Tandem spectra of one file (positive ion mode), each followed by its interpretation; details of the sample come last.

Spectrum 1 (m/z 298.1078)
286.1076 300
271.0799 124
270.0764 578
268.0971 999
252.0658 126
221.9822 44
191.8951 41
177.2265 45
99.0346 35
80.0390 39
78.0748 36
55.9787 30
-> Likely formula C17H15NO4 ([M+H]+, ion C17H16NO4+). Confidence 0.72. Retention 259 s.
Annotated peaks: 252.0658 = C15H10NO3+ | 268.0971 = C16H14NO3+ | 270.0764 = C15H12NO4+

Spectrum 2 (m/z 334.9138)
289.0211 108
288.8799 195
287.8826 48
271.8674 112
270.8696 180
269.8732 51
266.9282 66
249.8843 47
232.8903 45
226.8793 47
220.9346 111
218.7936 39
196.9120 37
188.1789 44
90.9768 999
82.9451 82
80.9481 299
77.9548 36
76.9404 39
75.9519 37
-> Reads as inorganic or metal-containing ion. Confidence 0.80. Retention 14 s.

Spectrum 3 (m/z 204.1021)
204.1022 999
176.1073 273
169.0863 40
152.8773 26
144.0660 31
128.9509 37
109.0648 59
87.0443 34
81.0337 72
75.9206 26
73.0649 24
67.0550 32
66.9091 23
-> Likely formula C12H13NO2 ([M+H]+, ion C12H14NO2+). Confidence 0.79. Retention 47 s.
Annotated peaks: 67.0550 = C5H7+ | 73.0649 = C4H9O+ | 81.0337 = C5H5O+ | 87.0443 = C4H7O2+ | 109.0648 = C7H9O+ | 176.1073 = C11H14NO+ | 204.1022 = precursor

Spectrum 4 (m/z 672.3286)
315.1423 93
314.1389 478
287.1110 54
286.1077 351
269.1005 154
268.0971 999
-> Formula candidates: C38H46N3O8+ (100% of fragment height). Retention 270 s.

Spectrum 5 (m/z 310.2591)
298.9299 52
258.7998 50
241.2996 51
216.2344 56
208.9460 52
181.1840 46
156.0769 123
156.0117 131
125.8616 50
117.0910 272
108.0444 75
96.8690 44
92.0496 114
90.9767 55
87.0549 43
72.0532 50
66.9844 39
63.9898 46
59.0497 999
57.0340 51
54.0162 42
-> Fragments with one fitting formula: 108.0444 C6H6NO+, 92.0496 C6H6N+, 59.0497 C3H7O+, 57.0340 C3H5O+. Retention 226 s.

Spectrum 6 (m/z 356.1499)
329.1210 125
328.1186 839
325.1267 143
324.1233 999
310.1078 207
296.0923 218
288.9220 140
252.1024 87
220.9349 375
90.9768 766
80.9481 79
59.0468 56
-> Ion formula probably C20H22NO5+. Confidence 0.83. Retention 256 s.
Annotated peaks: 252.1024 = C16H14NO2+ | 296.0923 = C17H14NO4+ | 310.1078 = C18H16NO4+ | 324.1233 = C19H18NO4+ | 328.1186 = C18H18NO5+

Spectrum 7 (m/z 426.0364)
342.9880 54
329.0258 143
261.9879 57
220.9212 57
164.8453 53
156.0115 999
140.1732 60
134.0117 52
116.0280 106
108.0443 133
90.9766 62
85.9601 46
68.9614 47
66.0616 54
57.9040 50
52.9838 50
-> Likely formula C15H15N5O4S3 ([M+H]+, ion C15H16N5O4S3+). A better scan would help confirm this. Confidence 0.93. Retention 197 s.
Annotated peaks: 108.0443 = C6H6NO+ | 116.0280 = C3H6N3S+ | 156.0115 = C6H6NO2S+ | 261.9879 = C6H8N5OS3+ | 329.0258 = C10H11N5O4S2+• | 342.9880 = C12H11N2O4S3+
Ranked candidates for C15H15N5O4S3 [M+H]+: Cc1nnc(NS(=O)(=O)c2ccc(NS(=O)(=O)c3ccc(N)cc3)cc2)s1 (in silico): 0.20 | other: 0.80

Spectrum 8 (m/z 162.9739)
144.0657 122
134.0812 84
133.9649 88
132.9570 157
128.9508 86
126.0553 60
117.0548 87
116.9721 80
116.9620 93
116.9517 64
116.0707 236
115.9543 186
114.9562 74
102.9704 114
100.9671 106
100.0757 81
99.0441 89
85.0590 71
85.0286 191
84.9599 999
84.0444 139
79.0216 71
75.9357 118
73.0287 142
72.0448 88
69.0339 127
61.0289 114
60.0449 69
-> No confident match or formula. Retention 17 s.

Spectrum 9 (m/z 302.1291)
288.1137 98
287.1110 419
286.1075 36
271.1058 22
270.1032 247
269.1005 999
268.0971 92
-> Ion formula probably C19H16N3O+. Some main peaks are unassigned, so the spectrum may be mixed. Retention 252 s.

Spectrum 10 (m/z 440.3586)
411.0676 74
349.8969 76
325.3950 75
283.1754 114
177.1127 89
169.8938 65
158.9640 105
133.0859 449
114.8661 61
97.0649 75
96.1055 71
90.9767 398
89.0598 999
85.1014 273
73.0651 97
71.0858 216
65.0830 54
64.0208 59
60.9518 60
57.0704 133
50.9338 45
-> Tentatively CCCCCCCCCCOCCOCCOCCOCCOCCOCCO or a related isomer (C22H46O7, [M+NH4]+). Confidence 0.62. Retention 311 s.
Annotated peaks: 57.0704 = C4H9+ | 71.0858 = C5H11+ | 73.0651 = C4H9O+ | 85.1014 = C6H13+ | 89.0598 = C4H9O2+ | 97.0649 = C6H9O+ | 133.0859 = C6H13O3+ | 177.1127 = C8H17O4+ | 283.1754 = C12H27O7+
Ranked candidates for C22H46O7 [M+NH4]+: CCCCCCCCCCOCCOCCOCCOCCOCCOCCO: 0.62 | CC(C)CCCCCCCOCCOCCOCCOCCOCCOCCO: 0.03 | other: 0.35

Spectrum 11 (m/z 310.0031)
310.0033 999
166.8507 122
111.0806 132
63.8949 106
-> Composition C10H10ClN3NaO3S+; not identified further. Another ion of the same compound would help confirm this. Retention 159 s.

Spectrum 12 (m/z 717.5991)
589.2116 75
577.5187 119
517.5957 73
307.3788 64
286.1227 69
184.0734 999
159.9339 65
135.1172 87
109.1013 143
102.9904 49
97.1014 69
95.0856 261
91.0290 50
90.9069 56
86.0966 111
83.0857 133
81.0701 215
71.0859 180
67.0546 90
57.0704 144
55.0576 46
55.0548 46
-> Fragments with one fitting formula: 135.1172 C10H15+, 109.1013 C8H13+, 97.1014 C7H13+, 95.0856 C7H11+, 91.0290 C5H3N2+, 86.0966 C5H12N+, 83.0857 C6H11+, 81.0701 C6H9+, 71.0859 C5H11+, 67.0546 C5H7+, 57.0704 C4H9+. Retention 400 s.

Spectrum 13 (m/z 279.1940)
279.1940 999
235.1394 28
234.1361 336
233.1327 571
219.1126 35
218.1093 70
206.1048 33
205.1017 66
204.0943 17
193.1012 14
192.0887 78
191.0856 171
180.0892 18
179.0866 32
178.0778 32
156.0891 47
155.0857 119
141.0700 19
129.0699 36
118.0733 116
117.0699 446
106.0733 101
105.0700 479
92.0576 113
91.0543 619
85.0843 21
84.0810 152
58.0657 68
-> Composition C20H24N+; not identified further. The selected precursor is its M+1 isotope peak. Confidence 0.92. Retention 216 s.

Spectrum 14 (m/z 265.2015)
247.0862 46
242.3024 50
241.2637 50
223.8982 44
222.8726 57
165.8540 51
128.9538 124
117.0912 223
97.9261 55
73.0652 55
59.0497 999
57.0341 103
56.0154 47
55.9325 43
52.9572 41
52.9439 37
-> Ion formula probably C13H29O5+. Another ion of the same compound would help confirm this. Confidence 0.87. Retention 178 s.
Annotated peaks: 57.0341 = C3H5O+ | 59.0497 = C3H7O+ | 73.0652 = C4H9O+ | 117.0912 = C6H13O2+

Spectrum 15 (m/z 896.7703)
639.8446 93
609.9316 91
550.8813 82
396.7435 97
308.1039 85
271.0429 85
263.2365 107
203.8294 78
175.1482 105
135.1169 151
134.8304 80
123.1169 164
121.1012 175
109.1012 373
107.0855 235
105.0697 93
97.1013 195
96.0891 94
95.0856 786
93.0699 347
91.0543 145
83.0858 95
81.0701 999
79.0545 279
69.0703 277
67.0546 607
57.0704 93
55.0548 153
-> Ion formula probably C57H102NO6+. Retention 487 s.
Annotated peaks: 55.0548 = C4H7+ | 57.0704 = C4H9+ | 67.0546 = C5H7+ | 69.0703 = C5H9+ | 79.0545 = C6H7+ | 81.0701 = C6H9+ | 83.0858 = C6H11+ | 91.0543 = C7H7+ | 93.0699 = C7H9+ | 95.0856 = C7H11+ | 97.1013 = C7H13+ | 105.0697 = C8H9+ | 107.0855 = C8H11+ | 109.1012 = C8H13+ | 121.1012 = C9H13+ | 123.1169 = C9H15+ | 135.1169 = C10H15+ | 175.1482 = C13H19+ | 263.2365 = C18H31O+

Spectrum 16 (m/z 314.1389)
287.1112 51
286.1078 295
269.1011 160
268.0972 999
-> [M+H]+ of C18H19NO4, probably Coumarin 314, CCOC(=O)c1cc2cc3c4c(c2oc1=O)CCCN4CCC3. A better scan would help confirm this. Confidence 0.84. Retention 364 s.
Annotated peaks: 268.0972 = C16H14NO3+ | 286.1078 = C16H16NO4+
Ranked candidates for C18H19NO4 [M+H]+: Coumarin 314, CCOC(=O)c1cc2cc3c4c(c2oc1=O)CCCN4CCC3: 0.84 | other: 0.16

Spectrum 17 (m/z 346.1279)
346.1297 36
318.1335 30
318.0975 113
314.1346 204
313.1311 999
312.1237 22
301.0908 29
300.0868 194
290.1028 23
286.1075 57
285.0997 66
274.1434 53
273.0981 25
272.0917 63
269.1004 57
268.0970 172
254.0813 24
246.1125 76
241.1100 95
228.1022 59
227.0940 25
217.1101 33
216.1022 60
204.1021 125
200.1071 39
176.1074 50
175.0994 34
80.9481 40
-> Losses from the precursor: C2H4 to 318.0975, C2H6O to 300.0868. Formula candidates: C18H20NO6+ (86% of fragment height). Retention 270 s.

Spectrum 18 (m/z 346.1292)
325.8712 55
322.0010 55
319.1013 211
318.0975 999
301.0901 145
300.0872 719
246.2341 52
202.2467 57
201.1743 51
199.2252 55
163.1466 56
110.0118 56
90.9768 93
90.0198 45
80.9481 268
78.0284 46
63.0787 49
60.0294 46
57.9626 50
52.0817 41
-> Losses from the precursor: C2H4 to 318.0975, C2H6O to 300.0872. Retention 189 s.

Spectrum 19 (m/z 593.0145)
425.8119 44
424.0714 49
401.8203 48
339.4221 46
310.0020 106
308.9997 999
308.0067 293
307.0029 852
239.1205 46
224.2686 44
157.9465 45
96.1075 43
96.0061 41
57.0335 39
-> Ion formula probably C20H18Cl2N8NaO4S2+. The selected precursor is its M+2 isotope peak. Confidence 0.58. Retention 160 s.

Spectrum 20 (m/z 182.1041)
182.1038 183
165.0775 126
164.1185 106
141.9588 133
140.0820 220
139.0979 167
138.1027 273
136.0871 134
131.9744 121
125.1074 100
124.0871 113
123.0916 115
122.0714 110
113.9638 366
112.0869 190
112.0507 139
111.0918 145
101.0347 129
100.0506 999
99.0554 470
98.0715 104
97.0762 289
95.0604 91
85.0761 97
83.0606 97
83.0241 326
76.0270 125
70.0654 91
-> Ion formula probably C7H12N5O+. Confidence 0.59. Retention 435 s.
Annotated peaks: 70.0654 = C4H8N+ | 83.0241 = C3H3N2O+ | 83.0606 = C4H7N2+ | 85.0761 = C4H9N2+ | 95.0604 = C5H7N2+ | 97.0762 = C5H9N2+ | 98.0715 = C4H8N3+ | 99.0554 = C4H7N2O+ | 100.0506 = C3H6N3O+ | 111.0918 = C6H11N2+ | 112.0507 = C4H6N3O+ | 112.0869 = C5H10N3+ | 122.0714 = C6H8N3+ | 124.0871 = C6H10N3+ | 139.0979 = C6H11N4+ | 140.0820 = C6H10N3O+ | 165.0775 = C7H9N4O+ | 182.1038 = precursor

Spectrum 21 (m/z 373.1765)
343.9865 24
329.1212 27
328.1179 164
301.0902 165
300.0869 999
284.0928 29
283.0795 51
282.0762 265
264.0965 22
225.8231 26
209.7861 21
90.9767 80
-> Losses from the precursor: C2H7N to 328.1179. Formula candidates: C20H25N2O5+ (36% of fragment height). Retention 222 s.

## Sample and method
Instrument: Q Exactive
Method: pooled QC mix
Run type: pooled QC
Tags: Human milk, Breastmilk
MassIVE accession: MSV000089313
